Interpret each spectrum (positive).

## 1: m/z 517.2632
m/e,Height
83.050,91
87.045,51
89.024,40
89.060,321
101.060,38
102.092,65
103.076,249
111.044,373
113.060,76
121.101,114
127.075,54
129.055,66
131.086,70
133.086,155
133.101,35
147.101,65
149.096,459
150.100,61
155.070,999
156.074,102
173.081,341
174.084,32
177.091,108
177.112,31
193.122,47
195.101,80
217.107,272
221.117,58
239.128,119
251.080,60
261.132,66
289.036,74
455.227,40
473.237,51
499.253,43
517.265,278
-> Low-mass fragments fit 89.060 C4H9O2+, 87.045 C4H7O2+. Observed at 4.6 min.

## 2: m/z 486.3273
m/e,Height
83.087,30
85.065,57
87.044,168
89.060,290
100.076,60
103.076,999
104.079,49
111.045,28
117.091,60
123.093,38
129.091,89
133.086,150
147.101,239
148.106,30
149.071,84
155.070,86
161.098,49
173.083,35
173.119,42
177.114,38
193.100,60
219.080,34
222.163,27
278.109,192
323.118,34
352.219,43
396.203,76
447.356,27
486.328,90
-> Tentatively C=CCOCCOCCOCCOCCOCCOCCOCCOCCOCCOC (C22H44O10, [M+NH4]+). Class: Organooxygen compounds. A better scan would help confirm this. Estimated probability 0.56. Observed at 4.7 min.
Peak formulas, by exact mass: 85.065 = C5H9O+; 87.044 = C4H7O2+; 89.060 = C4H9O2+; 103.076 = C5H11O2+; 117.091 = C6H13O2+; 129.091 = C7H13O2+; 147.101 = C7H15O3+; 161.098 = C11H13O+; 173.119 = C9H17O3+; 193.100 = C15H13+; 486.328 = precursor
Possible structures for C22H44O10 [M+NH4]+ (probability): C=CCOCCOCCOCCOCCOCCOCCOCCOCCOCCOC (0.56); something else (0.44)

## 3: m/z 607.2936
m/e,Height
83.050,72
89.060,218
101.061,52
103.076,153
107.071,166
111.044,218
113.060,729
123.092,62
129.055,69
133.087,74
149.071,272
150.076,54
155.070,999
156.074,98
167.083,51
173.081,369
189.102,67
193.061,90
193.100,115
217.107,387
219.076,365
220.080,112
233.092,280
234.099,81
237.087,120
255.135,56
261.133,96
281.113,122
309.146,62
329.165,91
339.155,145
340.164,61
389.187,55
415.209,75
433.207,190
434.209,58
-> Low-mass fragments fit 107.071 C4H11O3+, 89.060 C4H9O2+. Observed at 4.7 min.

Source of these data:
Species: Homo sapiens
Acquired on: Q Exactive
Study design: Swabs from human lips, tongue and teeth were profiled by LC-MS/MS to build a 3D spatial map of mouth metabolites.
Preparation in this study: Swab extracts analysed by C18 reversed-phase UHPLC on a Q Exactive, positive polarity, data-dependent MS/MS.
Material: mouth swab
Method: C18 RP-UHPLC, Q Exactive, positive mode
Title: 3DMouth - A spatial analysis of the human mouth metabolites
